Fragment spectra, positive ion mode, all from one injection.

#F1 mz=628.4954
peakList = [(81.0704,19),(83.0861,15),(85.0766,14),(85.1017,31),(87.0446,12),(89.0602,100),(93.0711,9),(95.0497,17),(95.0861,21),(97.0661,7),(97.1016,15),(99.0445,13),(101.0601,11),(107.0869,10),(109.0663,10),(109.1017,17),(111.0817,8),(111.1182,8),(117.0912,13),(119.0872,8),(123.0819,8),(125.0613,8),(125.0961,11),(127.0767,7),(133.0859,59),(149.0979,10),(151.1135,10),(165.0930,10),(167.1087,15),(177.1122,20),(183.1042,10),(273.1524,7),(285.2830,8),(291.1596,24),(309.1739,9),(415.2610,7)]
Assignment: Fragments with one fitting formula: 133.0859 C6H13O3+, 117.0912 C6H13O2+, 109.1017 C8H13+, 101.0601 C5H9O2+, 99.0445 C5H7O2+, 97.1016 C7H13+, 95.0861 C7H11+, 95.0497 C6H7O+, 89.0602 C4H9O2+, 87.0446 C4H7O2+, 85.1017 C6H13+, 85.0766 C4H9N2+, 83.0861 C6H11+, 81.0704 C6H9+. RT 366 s.

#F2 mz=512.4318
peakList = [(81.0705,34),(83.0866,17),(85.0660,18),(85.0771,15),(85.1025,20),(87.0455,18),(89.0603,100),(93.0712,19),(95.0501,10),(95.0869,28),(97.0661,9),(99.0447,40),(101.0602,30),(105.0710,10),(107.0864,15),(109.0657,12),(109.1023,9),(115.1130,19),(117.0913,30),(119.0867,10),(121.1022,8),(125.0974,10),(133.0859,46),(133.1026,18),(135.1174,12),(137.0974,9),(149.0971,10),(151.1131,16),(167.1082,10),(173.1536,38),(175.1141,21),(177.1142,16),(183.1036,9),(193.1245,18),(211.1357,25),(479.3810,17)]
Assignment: Fragments with one fitting formula: 173.1536 C10H21O2+, 135.1174 C10H15+, 133.0859 C6H13O3+, 117.0913 C6H13O2+, 101.0602 C5H9O2+, 99.0447 C5H7O2+, 89.0603 C4H9O2+, 81.0705 C6H9+. RT 365 s.

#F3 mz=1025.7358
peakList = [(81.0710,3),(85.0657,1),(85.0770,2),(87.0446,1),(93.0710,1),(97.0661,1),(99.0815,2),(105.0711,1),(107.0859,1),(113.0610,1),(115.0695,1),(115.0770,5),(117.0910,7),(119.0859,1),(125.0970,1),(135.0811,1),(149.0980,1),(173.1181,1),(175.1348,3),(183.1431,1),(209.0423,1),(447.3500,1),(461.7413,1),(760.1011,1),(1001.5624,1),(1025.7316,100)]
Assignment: Tentative composition C52H106NaO17+. Another ion of the same compound would help confirm this. RT 368 s.

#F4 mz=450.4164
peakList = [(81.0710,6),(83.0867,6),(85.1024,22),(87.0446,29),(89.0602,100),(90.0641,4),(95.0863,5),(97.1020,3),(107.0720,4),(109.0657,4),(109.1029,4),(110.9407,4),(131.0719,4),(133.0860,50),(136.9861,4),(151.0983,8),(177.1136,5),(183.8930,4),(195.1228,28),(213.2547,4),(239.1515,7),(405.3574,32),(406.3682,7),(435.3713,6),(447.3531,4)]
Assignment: Fragments with one fitting formula: 133.0860 C6H13O3+, 89.0602 C4H9O2+, 87.0446 C4H7O2+. RT 374 s.

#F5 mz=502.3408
peakList = [(83.0861,3),(85.1017,13,"C6H13+"),(87.0446,2),(89.0602,100,"C4H9O2+"),(90.0635,5),(95.0860,2),(97.1017,4),(99.1173,2),(107.0707,7,"C4H11O3+"),(111.1172,2),(133.0860,45,"C6H13O3+"),(134.0898,3),(151.0964,6,"C6H15O4+"),(177.1120,12,"C8H17O4+"),(195.1226,45,"C8H19O5+"),(196.1258,4),(299.2941,3),(405.3572,82,"C23H49O5+"),(406.3607,25),(407.3660,4),(447.3459,2)]
Assignment: [M+NH4]+ of C23H48O8S; a weak lead is CCCCCCCCCCCCCCCOCCOCCOCCOCCOS(=O)(=O)O or something close to it. Likely class: Organic sulfuric acids and derivatives. Confidence 0.65. RT 375 s.
Ranked candidates for C23H48O8S [M+NH4]+: CCCCCCCCCCCCCCCOCCOCCOCCOCCOS(=O)(=O)O, p=65%; other, p=35%

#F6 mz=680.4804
peakList = [(81.0712,2),(85.0765,4),(87.0446,16),(89.0603,5),(95.0870,2),(99.0818,2),(107.0869,2),(110.0728,2),(115.0757,3),(117.0912,7),(133.0859,3),(175.1331,3),(201.1148,2),(311.2934,4),(327.0773,11,"C18H16O4P+"),(328.0863,2),(383.1402,29,"C22H24O4P+"),(384.1443,7),(439.1449,2),(439.2029,55,"C26H32O4P+"),(440.2061,16),(495.2654,100,"C30H40O4P+"),(496.2688,38),(497.2704,4),(501.3766,3),(551.2477,2),(551.3276,46,"C34H48O4P+"),(552.3312,19),(553.3309,3),(607.3906,47,"C38H56O4P+"),(608.3936,23),(609.3981,4),(663.4528,33,"C42H64O4P+"),(664.4570,18),(665.4551,3),(680.4864,2,"C42H67NO4P+ precursor")]
Assignment: [M+NH4]+ of C42H63O4P, probably Tris(2,4-di-tert-butylphenyl)phosphate, CC(C)(C)c1ccc(OP(=O)(Oc2ccc(C(C)(C)C)cc2C(C)(C)C)Oc2ccc(C(C)(C)C)cc2C(C)(C)C)c(C(C)(C)C)c1. Confidence 0.84. RT 365 s.
Ranked candidates for C42H63O4P [M+NH4]+: Tris(2,4-di-tert-butylphenyl)phosphate, CC(C)(C)c1ccc(OP(=O)(Oc2ccc(C(C)(C)C)cc2C(C)(C)C)Oc2ccc(C(C)(C)C)cc2C(C)(C)C)c(C(C)(C)C)c1, p=84%; other, p=16%

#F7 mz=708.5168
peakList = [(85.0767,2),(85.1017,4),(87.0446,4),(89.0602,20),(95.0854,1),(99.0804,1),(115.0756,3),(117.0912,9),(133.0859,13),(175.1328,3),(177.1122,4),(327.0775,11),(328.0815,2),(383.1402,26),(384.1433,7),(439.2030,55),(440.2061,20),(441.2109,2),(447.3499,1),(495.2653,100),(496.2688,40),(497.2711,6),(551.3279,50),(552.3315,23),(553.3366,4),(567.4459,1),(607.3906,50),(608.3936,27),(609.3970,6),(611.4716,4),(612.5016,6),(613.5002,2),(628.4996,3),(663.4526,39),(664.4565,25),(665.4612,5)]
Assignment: Fragments with one fitting formula: 133.0859 C6H13O3+, 117.0912 C6H13O2+, 89.0602 C4H9O2+. RT 366 s.

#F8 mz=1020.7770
peakList = [(81.0705,1),(87.0444,2),(97.0652,1),(97.1015,4,"C7H13+"),(99.0808,3),(101.0964,10,"C6H13O+"),(115.0756,6,"C6H11O2+"),(115.1120,65,"C7H15O+"),(116.1153,4),(117.0912,40,"C6H13O2+"),(118.0945,2),(157.1217,2),(159.1378,4),(173.1535,100,"C10H21O2+"),(174.1568,10),(175.1327,8,"C9H19O3+"),(231.1953,10,"C13H27O3+"),(232.1989,1),(233.1743,4,"C12H25O4+"),(289.2375,1),(447.3466,8,"C28H47O4+"),(448.3479,2)]
Assignment: Tentative composition C52H110NO17+. Confidence 0.64. RT 367 s.
Ranked candidates for C52H106O17 [M+NH4]+: CCCCOCC(C)OCC(C)OCC(C)OCC(C)OCC(C)OCC(C)OCC(C)OCC(C)OCC(C)OCC(C)OCC(C)OCC(C)OCC(C)OCC(C)OCC(C)OCC(C)O, p=48%; other, p=52%

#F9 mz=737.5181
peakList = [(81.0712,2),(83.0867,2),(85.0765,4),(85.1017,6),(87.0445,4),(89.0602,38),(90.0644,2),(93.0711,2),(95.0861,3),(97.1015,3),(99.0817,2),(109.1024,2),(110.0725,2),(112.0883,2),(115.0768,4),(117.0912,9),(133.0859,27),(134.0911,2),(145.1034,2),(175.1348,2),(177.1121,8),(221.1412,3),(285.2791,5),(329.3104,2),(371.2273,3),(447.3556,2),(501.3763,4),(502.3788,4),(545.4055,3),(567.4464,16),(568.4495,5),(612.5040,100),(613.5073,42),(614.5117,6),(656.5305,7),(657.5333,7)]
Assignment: Fragments with one fitting formula: 133.0859 C6H13O3+, 117.0912 C6H13O2+, 89.0602 C4H9O2+, 85.1017 C6H13+. RT 364 s.

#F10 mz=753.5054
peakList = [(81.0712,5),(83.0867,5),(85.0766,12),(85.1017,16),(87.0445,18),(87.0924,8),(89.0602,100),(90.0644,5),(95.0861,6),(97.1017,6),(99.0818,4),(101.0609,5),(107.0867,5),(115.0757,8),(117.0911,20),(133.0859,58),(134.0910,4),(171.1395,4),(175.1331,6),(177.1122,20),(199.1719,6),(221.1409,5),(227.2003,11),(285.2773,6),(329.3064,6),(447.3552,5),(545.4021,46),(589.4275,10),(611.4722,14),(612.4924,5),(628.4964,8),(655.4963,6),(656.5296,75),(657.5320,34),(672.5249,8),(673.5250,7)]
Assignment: Fragments with one fitting formula: 133.0859 C6H13O3+, 117.0911 C6H13O2+, 115.0757 C6H11O2+, 97.1017 C7H13+, 95.0861 C7H11+, 89.0602 C4H9O2+, 87.0445 C4H7O2+, 85.1017 C6H13+, 85.0766 C4H9N2+. RT 364 s.

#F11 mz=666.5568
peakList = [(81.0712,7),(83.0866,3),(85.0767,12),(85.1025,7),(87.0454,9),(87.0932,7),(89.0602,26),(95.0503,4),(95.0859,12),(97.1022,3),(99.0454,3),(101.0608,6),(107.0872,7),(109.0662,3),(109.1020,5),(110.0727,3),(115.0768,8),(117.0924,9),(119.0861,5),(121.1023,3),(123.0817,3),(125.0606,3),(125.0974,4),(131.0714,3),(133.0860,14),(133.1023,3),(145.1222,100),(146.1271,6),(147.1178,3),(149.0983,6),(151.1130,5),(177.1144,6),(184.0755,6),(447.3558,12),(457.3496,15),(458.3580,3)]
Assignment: Fragments with one fitting formula: 145.1222 C8H17O2+, 133.0860 C6H13O3+, 95.0859 C7H11+, 89.0602 C4H9O2+, 85.0767 C4H9N2+. RT 369 s.

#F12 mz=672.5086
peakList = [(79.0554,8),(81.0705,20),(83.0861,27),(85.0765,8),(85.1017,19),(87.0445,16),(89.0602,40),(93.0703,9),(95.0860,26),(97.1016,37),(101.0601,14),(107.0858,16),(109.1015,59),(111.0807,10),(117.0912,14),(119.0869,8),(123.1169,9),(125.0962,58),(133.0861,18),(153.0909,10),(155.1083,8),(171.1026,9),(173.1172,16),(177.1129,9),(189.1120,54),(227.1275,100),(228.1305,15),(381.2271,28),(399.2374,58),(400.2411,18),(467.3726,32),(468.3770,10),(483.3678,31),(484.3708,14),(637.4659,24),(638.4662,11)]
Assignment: Fragments with one fitting formula: 173.1172 C9H17O3+, 133.0861 C6H13O3+, 123.1169 C9H15+, 117.0912 C6H13O2+, 111.0807 C7H11O+, 109.1015 C8H13+, 107.0858 C8H11+, 101.0601 C5H9O2+, 97.1016 C7H13+, 95.0860 C7H11+, 93.0703 C7H9+, 89.0602 C4H9O2+, 87.0445 C4H7O2+, 85.1017 C6H13+, 85.0765 C4H9N2+, 83.0861 C6H11+, 81.0705 C6H9+. RT 367 s.

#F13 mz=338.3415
peakList = [(81.0705,40,"C6H9+"),(83.0501,4,"C5H7O+"),(83.0861,63,"C6H11+"),(85.1017,16,"C6H13+"),(86.0613,10),(93.0712,15),(95.0861,44,"C7H11+"),(97.0652,18,"C6H9O+"),(97.1016,60,"C7H13+"),(98.1055,9),(100.0761,23,"C5H10NO+"),(107.0859,20,"C8H11+"),(109.1016,33,"C8H13+"),(111.0808,18,"C7H11O+"),(111.1171,29,"C8H15+"),(114.0916,29,"C6H12NO+"),(121.1015,27),(123.1169,16,"C9H15+"),(125.0976,12),(125.1335,5,"C9H17+"),(128.1083,15),(135.1169,29,"C10H15+"),(137.1334,5,"C10H17+"),(139.1132,10),(142.1230,6,"C8H16NO+"),(149.1345,22),(156.1402,5),(163.1504,12),(177.1658,5),(191.1811,5),(284.2986,18),(303.3040,32,"C22H39+"),(304.3109,5),(321.3145,28,"C22H41O+"),(322.3240,11),(338.3415,100,"C22H44NO+ precursor")]
Assignment: Ion C22H44NO+, likely [M+H]+ of C22H43NO; structure open. Confidence 0.97. RT 374 s.

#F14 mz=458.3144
peakList = [(81.0703,1),(83.0861,2),(85.1017,13,"C6H13+"),(89.0602,96,"C4H9O2+"),(90.0636,5),(97.1018,3),(99.1173,1),(107.0706,7,"C4H11O3+"),(111.1170,2),(119.0859,2),(133.0860,33,"C6H13O3+"),(134.0892,2),(151.0965,100,"C6H15O4+"),(152.0999,7),(291.0767,1),(299.2953,2),(361.3309,67,"C21H45O4+"),(362.3340,17),(363.3358,2),(403.2018,1),(447.3445,3)]
Assignment: [M+NH4]+ of C21H44O7S; probably 2-[2-(2-pentadecoxyethoxy)ethoxy]ethyl hydrogen sulfate, CCCCCCCCCCCCCCCOCCOCCOCCOS(=O)(=O)O or a near isomer. Confidence 0.71. RT 371 s.
Ranked candidates for C21H44O7S [M+NH4]+: 2-[2-(2-pentadecoxyethoxy)ethoxy]ethyl hydrogen sulfate, CCCCCCCCCCCCCCCOCCOCCOCCOS(=O)(=O)O, p=71%; other, p=29%

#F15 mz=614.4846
peakList = [(81.0705,14,"C6H9+"),(83.0861,11,"C6H11+"),(85.0765,21),(85.1017,24,"C6H13+"),(87.0445,16,"C4H7O2+"),(87.0929,7),(89.0602,100,"C4H9O2+"),(93.0711,7),(95.0861,18,"C7H11+"),(97.1016,21,"C7H13+"),(101.0609,5),(107.0869,9),(109.0658,5,"C7H9O+"),(109.1016,11,"C8H13+"),(110.0725,6),(111.0817,6),(111.1180,6),(115.0765,5),(117.0913,13,"C6H13O2+"),(123.0822,5),(125.0962,23),(129.0913,14,"C7H13O2+"),(133.0859,56,"C6H13O3+"),(143.1083,8),(149.0981,9),(151.1136,6),(153.0917,4,"C9H13O2+"),(167.1088,6),(177.1122,21,"C8H17O4+"),(183.1029,4),(217.1458,6),(313.2738,9,"C19H37O3+"),(359.2485,9),(447.3545,7),(455.3721,12),(597.4617,11)]
Assignment: Ion C31H68NO10+, likely [M+NH4]+ of C31H64O10; structure open. Likely class: Organooxygen compounds. Confidence 0.79. RT 367 s.
Ranked candidates for C31H64O10 [M+NH4]+: CCCCCCCCCCCCCOCCOCCOCCOCCOCCOCCOCCOCCOCCO, p=38%; other, p=62%

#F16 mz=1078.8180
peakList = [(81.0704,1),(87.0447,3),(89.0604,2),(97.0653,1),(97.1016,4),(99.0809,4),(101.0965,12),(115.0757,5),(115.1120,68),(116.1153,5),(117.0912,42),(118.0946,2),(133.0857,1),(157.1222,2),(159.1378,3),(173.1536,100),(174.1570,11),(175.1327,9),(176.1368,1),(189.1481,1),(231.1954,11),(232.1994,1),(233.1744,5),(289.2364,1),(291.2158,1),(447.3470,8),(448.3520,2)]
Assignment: Fragments with one fitting formula: 173.1536 C10H21O2+, 117.0912 C6H13O2+, 115.1120 C7H15O+, 115.0757 C6H11O2+, 101.0965 C6H13O+. RT 375 s.

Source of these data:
Source given for the study: environmental samples
Instrument: Q-Exactive
Preparation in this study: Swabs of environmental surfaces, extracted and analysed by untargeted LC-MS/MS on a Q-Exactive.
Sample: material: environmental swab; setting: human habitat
Project: MS Human Habitat Group 2
